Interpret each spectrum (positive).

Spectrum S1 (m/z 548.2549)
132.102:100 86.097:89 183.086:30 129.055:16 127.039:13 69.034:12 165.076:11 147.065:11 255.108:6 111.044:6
Ranked ion formulas (unconfirmed): C21H42NO15+ (score 0.79, explains 95%). Under C21H42NO15+: assigned ions: 255.108 C9H19O8+, 183.086 C6H15O6+, 165.076 C6H13O5+, 147.065 C6H11O4+, 129.055 C6H9O3+, 127.039 C6H7O3+, 111.044 C6H7O2+, 69.034 C4H5O+. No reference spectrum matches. Observed at 22 s.

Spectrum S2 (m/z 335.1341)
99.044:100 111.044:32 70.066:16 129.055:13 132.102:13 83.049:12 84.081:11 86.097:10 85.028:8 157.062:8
Low-mass fragments fit 132.102 C6H14NO2+, 129.055 C6H9O3+, 111.044 C6H7O2+, 99.044 C5H7O2+, 86.097 C5H12N+, 85.028 C4H5O2+, 84.081 C5H10N+, 83.049 C5H7O+, 70.066 C4H8N+. Often a marker: 70.066 (proline immonium); isomers are possible. Ranked ion formulas (unconfirmed): C15H19N4O5+ (score 0.09, explains 89%). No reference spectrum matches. Observed at 39 s.

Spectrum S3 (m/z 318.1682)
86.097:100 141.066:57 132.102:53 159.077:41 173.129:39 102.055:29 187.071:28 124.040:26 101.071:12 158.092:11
Low-mass fragments fit 173.129 C8H17N2O2+, 159.077 C6H11N2O3+, 158.092 C6H12N3O2+, 141.066 C6H9N2O2+, 132.102 C6H14NO2+, 124.040 C6H6NO2+, 102.055 C4H8NO2+, 101.071 C4H9N2O+, 86.097 C5H12N+. Often a marker: 86.097 (leucine or isoleucine immonium); isomers are possible. Formula: undetermined. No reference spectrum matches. Observed at 47 s.

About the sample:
Source: Rattus norvegicus
Acquired on: Q Exactive
Preparation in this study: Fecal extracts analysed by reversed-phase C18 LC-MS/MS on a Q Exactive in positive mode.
This injection: material: feces; setting: normal light-dark cycle; treatment: prebiotic diet
Data set: ONR Primary - Rat - fecal
Tags: ONR, Stool, metabolomics, sleep, GNPS
MassIVE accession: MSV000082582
